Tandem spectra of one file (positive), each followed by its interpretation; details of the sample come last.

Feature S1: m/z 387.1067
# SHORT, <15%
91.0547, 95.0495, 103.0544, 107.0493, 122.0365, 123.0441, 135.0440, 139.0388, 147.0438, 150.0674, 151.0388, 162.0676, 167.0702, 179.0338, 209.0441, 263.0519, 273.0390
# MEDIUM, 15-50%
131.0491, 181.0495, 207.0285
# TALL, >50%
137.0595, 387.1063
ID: Likely Cleomiscosin A, COc1cc(C2Oc3c(OC)cc4ccc(=O)oc4c3OC2CO)ccc1O or a close isomer (C20H18O8, [M+H]+). Class: Coumarinolignans. Collision energy 27.5.
Possible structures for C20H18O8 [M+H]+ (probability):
- Cleomiscosin B, COc1cc(C2Oc3c(c(OC)cc4ccc(=O)oc34)OC2CO)ccc1O: 13%
- Cleomiscosin A, COc1cc(C2Oc3c(OC)cc4ccc(=O)oc4c3OC2CO)ccc1O: 12%
- other: 75%
Annotated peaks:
- 387.1063 = C20H19O8+ (precursor)
- 273.0390 = C14H9O6+
- 209.0441 = C10H9O5+
- 207.0285 = C10H7O5+
- 181.0495 = C9H9O4+
- 179.0338 = C9H7O4+
- 167.0702 = C9H11O3+
- 151.0388 = C8H7O3+
- 150.0674 = C9H10O2+•
- 147.0438 = C9H7O2+
- 139.0388 = C7H7O3+
- 137.0595 = C8H9O2+
- 135.0440 = C8H7O2+
- 131.0491 = C9H7O+
- 123.0441 = C7H7O2+
- 107.0493 = C7H7O+
- 103.0544 = C8H7+
- 95.0495 = C6H7O+
- 91.0547 = C7H7+

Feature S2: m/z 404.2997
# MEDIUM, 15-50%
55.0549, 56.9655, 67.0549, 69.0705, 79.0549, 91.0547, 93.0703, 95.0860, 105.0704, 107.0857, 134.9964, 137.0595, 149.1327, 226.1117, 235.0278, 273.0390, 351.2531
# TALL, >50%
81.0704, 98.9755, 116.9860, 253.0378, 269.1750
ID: Tentative composition C21H42NO6+. Collision energy 27.5.
Annotated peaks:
- 351.2531 = C21H35O4+ loss of 2 H2O + NH3
- 149.1327 = C11H17+
- 137.0595 = C8H9O2+
- 107.0857 = C8H11+
- 105.0704 = C8H9+
- 95.0860 = C7H11+
- 93.0703 = C7H9+
- 91.0547 = C7H7+
- 81.0704 = C6H9+
- 79.0549 = C6H7+
- 69.0705 = C5H9+
- 67.0549 = C5H7+
- 55.0549 = C4H7+

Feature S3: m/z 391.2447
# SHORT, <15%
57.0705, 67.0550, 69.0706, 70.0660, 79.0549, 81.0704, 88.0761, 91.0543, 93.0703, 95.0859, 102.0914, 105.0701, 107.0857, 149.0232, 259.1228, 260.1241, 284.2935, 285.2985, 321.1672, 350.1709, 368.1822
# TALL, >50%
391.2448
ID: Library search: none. No formula scored well. Low-mass fragments fit 149.0232 C8H5O3+, 107.0857 C8H11+, 105.0701 C8H9+, 102.0914 C5H12NO+, 95.0859 C7H11+, 93.0703 C7H9+, 91.0543 C7H7+, 88.0761 C4H10NO+, 81.0704 C6H9+, 79.0549 C6H7+. Often a marker: 149.0232 (phthalate), 91.0543 (benzyl or tropylium); isomers are possible. Collision energy 27.5.

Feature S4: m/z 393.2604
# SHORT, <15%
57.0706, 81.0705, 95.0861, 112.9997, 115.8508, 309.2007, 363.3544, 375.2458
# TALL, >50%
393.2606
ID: Tentative composition C21H38NaO5+. Collision energy 27.5.
Annotated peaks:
- 393.2606 = C21H38NaO5+ (precursor)
- 95.0861 = C7H11+
- 81.0705 = C6H9+
- 57.0706 = C4H9+

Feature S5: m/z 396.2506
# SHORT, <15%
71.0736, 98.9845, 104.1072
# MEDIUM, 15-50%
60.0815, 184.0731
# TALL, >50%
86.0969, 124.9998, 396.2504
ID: Likely formula C18H38NO6P ([M+H]+, ion C18H39NO6P+). Class: Glycerophospholipids. Collision energy 27.5.
Annotated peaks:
- 396.2504 = C18H39NO6P+ (precursor)
- 184.0731 = C5H15NO4P+
- 124.9998 = C2H6O4P+
- 104.1072 = C5H14NO+
- 98.9845 = H4O4P+
- 86.0969 = C5H12N+
- 60.0815 = C3H10N+

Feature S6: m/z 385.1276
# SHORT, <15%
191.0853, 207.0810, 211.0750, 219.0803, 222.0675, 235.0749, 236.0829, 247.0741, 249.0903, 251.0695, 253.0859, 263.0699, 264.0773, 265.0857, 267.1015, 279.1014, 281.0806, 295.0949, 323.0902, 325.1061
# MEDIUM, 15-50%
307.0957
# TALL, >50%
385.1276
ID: Likely formula C21H20O7 ([M+H]+, ion C21H21O7+). Collision energy 27.5.
Possible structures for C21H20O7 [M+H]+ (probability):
- COc1cc(-c2c3c(cc4c2OCO4)CC2COC(=O)C2C3)cc(OC)c1O: 11%
- COc1cc2c(c(OC)c1O)-c1cc3c(cc1CC1COC(=O)C1C2)OCO3: 11%
- other: 78%
Annotated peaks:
- 385.1276 = C21H21O7+ (precursor)
- 281.0806 = C17H13O4+
- 279.1014 = C18H15O3+
- 267.1015 = C17H15O3+
- 265.0857 = C17H13O3+
- 263.0699 = C17H11O3+
- 253.0859 = C16H13O3+
- 236.0829 = C16H12O2+•
- 235.0749 = C16H11O2+
- 222.0675 = C15H10O2+•
- 219.0803 = C16H11O+
- 211.0750 = C14H11O2+
- 207.0810 = C15H11O+
- 191.0853 = C15H11+

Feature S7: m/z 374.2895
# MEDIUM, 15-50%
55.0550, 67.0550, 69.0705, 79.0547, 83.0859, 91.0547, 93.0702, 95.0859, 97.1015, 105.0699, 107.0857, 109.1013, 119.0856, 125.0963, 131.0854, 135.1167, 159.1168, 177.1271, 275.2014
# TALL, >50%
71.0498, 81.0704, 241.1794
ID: Likely formula C20H36O5 ([M+NH4]+, ion C20H40NO5+). Collision energy 27.5.
Annotated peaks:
- 275.2014 = C18H27O2+ loss of C2H13NO3
- 241.1794 = C14H25O3+
- 177.1271 = C12H17O+
- 159.1168 = C12H15+
- 135.1167 = C10H15+
- 131.0854 = C10H11+
- 125.0963 = C8H13O+
- 119.0856 = C9H11+
- 109.1013 = C8H13+
- 107.0857 = C8H11+
- 105.0699 = C8H9+
- 97.1015 = C7H13+
- 95.0859 = C7H11+
- 93.0702 = C7H9+
- 91.0547 = C7H7+
- 83.0859 = C6H11+
- 81.0704 = C6H9+
- 79.0547 = C6H7+
- 71.0498 = C4H7O+
- 69.0705 = C5H9+
- 67.0550 = C5H7+
- 55.0550 = C4H7+

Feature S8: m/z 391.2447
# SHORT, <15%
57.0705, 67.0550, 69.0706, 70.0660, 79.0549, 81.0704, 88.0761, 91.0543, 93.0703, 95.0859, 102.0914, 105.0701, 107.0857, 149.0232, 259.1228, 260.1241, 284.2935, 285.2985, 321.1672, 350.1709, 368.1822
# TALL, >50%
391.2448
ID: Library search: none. No formula scored well. Low-mass fragments fit 149.0232 C8H5O3+, 107.0857 C8H11+, 105.0701 C8H9+, 102.0914 C5H12NO+, 95.0859 C7H11+, 93.0703 C7H9+, 91.0543 C7H7+, 88.0761 C4H10NO+, 81.0704 C6H9+, 79.0549 C6H7+. Often a marker: 149.0232 (phthalate), 91.0543 (benzyl or tropylium); isomers are possible. Collision energy 27.5.

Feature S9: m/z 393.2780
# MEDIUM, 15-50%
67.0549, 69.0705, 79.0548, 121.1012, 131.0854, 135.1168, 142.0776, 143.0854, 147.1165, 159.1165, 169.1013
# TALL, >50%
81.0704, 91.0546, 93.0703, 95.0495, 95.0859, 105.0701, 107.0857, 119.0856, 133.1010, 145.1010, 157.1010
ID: Likely formula C27H36O2 ([M+H]+, ion C27H37O2+). Class: Prenol lipids. Collision energy 27.5.
Possible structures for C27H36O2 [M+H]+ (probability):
- 3-hydroxy-10'-apo-alpha-carotenal, CC(C=CC=O)=CC=CC=C(C)C=CC=C(C)C=CC1C(C)=CC(O)CC1(C)C: 37%
- other: 63%
Annotated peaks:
- 169.1013 = C13H13+
- 159.1165 = C12H15+
- 157.1010 = C12H13+
- 147.1165 = C11H15+
- 145.1010 = C11H13+
- 143.0854 = C11H11+
- 142.0776 = C11H10+•
- 135.1168 = C10H15+
- 133.1010 = C10H13+
- 131.0854 = C10H11+
- 121.1012 = C9H13+
- 119.0856 = C9H11+
- 107.0857 = C8H11+
- 105.0701 = C8H9+
- 95.0859 = C7H11+
- 95.0495 = C6H7O+
- 93.0703 = C7H9+
- 91.0546 = C7H7+
- 81.0704 = C6H9+
- 79.0548 = C6H7+
- 69.0705 = C5H9+
- 67.0549 = C5H7+

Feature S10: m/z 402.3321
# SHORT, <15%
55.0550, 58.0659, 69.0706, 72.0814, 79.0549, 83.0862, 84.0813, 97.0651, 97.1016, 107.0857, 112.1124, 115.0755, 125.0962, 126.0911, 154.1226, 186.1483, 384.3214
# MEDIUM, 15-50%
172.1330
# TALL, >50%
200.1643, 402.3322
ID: Tentative composition C21H44N3O4+. Collision energy 27.5.
Annotated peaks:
- 402.3322 = C21H44N3O4+ (precursor)
- 384.3214 = C21H42N3O3+ loss of H2O
- 200.1643 = C11H22NO2+
- 186.1483 = C10H20NO2+
- 172.1330 = C9H18NO2+
- 154.1226 = C9H16NO+
- 126.0911 = C7H12NO+
- 125.0962 = C8H13O+
- 115.0755 = C6H11O2+
- 112.1124 = C7H14N+
- 107.0857 = C8H11+
- 97.1016 = C7H13+
- 97.0651 = C6H9O+
- 84.0813 = C5H10N+
- 83.0862 = C6H11+
- 79.0549 = C6H7+
- 72.0814 = C4H10N+
- 69.0706 = C5H9+
- 58.0659 = C3H8N+
- 55.0550 = C4H7+

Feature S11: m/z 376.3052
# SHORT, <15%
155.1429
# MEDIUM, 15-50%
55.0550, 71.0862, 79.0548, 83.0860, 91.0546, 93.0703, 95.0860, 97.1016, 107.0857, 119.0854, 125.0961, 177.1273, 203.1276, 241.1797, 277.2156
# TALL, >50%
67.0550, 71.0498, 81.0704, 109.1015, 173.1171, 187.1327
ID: Likely formula C20H38O5 ([M+NH4]+, ion C20H42NO5+). Collision energy 27.5.
Annotated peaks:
- 277.2156 = C18H29O2+ loss of C2H13NO3
- 203.1276 = C10H19O4+
- 187.1327 = C10H19O3+
- 177.1273 = C12H17O+
- 173.1171 = C9H17O3+
- 155.1429 = C10H19O+
- 125.0961 = C8H13O+
- 119.0854 = C9H11+
- 109.1015 = C8H13+
- 107.0857 = C8H11+
- 97.1016 = C7H13+
- 95.0860 = C7H11+
- 93.0703 = C7H9+
- 91.0546 = C7H7+
- 83.0860 = C6H11+
- 81.0704 = C6H9+
- 79.0548 = C6H7+
- 71.0862 = C5H11+
- 71.0498 = C4H7O+
- 67.0550 = C5H7+
- 55.0550 = C4H7+

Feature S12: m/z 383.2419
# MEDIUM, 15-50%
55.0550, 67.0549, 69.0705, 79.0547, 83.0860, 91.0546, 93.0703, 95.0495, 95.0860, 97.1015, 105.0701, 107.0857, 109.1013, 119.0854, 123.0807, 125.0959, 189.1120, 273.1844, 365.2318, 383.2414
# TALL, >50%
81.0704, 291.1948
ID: The ion is C21H35O6+. Collision energy 27.5.
Annotated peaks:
- 383.2414 = C21H35O6+ (precursor)
- 365.2318 = C21H33O5+ loss of H2O
- 273.1844 = C18H25O2+
- 189.1120 = C9H17O4+
- 125.0959 = C8H13O+
- 123.0807 = C8H11O+
- 119.0854 = C9H11+
- 109.1013 = C8H13+
- 107.0857 = C8H11+
- 105.0701 = C8H9+
- 97.1015 = C7H13+
- 95.0860 = C7H11+
- 95.0495 = C6H7O+
- 93.0703 = C7H9+
- 91.0546 = C7H7+
- 83.0860 = C6H11+
- 81.0704 = C6H9+
- 79.0547 = C6H7+
- 69.0705 = C5H9+
- 67.0549 = C5H7+
- 55.0550 = C4H7+

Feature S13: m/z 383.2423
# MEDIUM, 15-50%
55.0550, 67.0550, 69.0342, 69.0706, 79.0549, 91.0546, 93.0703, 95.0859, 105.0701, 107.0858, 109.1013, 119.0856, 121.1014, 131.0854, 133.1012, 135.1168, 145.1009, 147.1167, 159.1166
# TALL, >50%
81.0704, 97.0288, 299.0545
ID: Likely formula C21H34O6 ([M+H]+, ion C21H35O6+). Class: Prenol lipids. Collision energy 27.5.
Annotated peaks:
- 159.1166 = C12H15+
- 147.1167 = C11H15+
- 145.1009 = C11H13+
- 135.1168 = C10H15+
- 133.1012 = C10H13+
- 131.0854 = C10H11+
- 121.1014 = C9H13+
- 119.0856 = C9H11+
- 109.1013 = C8H13+
- 107.0858 = C8H11+
- 105.0701 = C8H9+
- 97.0288 = C5H5O2+
- 95.0859 = C7H11+
- 93.0703 = C7H9+
- 91.0546 = C7H7+
- 81.0704 = C6H9+
- 79.0549 = C6H7+
- 69.0706 = C5H9+
- 69.0342 = C4H5O+
- 67.0550 = C5H7+
- 55.0550 = C4H7+

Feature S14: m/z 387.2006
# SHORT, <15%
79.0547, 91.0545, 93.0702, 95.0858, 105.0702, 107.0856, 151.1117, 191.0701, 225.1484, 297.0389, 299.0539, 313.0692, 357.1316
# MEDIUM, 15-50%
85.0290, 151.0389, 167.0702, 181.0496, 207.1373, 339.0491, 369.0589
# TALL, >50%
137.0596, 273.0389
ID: Tentative composition C19H31O8+. Collision energy 27.5.
Possible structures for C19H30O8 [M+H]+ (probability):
- CC(=O)C=CC12OC1(C)CC(OC1OC(CO)C(O)C(O)C1O)CC2(C)C: 31%
- Sonchuionoside C, CC(=O)C=CC1=C(C)C(O)C(OC2OC(CO)C(O)C(O)C2O)CC1(C)C: 13%
- CC(=O)C=CC1=C(C)C(OC2OC(CO)C(O)C(O)C2O)C(O)CC1(C)C: 4%
- other: 52%
Annotated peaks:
- 225.1484 = C13H21O3+
- 207.1373 = C13H19O2+
- 191.0701 = C11H11O3+
- 181.0496 = C9H9O4+
- 167.0702 = C9H11O3+
- 151.1117 = C10H15O+
- 151.0389 = C8H7O3+
- 137.0596 = C8H9O2+
- 107.0856 = C8H11+
- 105.0702 = C8H9+
- 95.0858 = C7H11+
- 93.0702 = C7H9+
- 91.0545 = C7H7+
- 85.0290 = C4H5O2+
- 79.0547 = C6H7+

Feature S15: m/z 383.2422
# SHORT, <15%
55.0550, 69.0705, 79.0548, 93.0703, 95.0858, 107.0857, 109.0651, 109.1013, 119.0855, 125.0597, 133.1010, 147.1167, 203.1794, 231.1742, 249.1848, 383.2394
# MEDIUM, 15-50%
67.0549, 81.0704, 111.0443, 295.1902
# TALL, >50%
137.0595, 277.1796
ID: Likely formula C21H34O6 ([M+H]+, ion C21H35O6+). Collision energy 27.5.
Annotated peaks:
- 383.2394 = C21H35O6+ (precursor)
- 295.1902 = C17H27O4+ loss of C4H8O2
- 277.1796 = C17H25O3+
- 249.1848 = C16H25O2+
- 231.1742 = C16H23O+
- 203.1794 = C15H23+
- 147.1167 = C11H15+
- 137.0595 = C8H9O2+
- 133.1010 = C10H13+
- 125.0597 = C7H9O2+
- 119.0855 = C9H11+
- 111.0443 = C6H7O2+
- 109.1013 = C8H13+
- 109.0651 = C7H9O+
- 107.0857 = C8H11+
- 95.0858 = C7H11+
- 93.0703 = C7H9+
- 81.0704 = C6H9+
- 79.0548 = C6H7+
- 69.0705 = C5H9+
- 67.0549 = C5H7+
- 55.0550 = C4H7+

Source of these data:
Organism listed for the study: Bombax ceiba
Instrument: Q Exactive
Project: Reference metabolome of Bombax ceiba, several tissues, redundant spectra removed
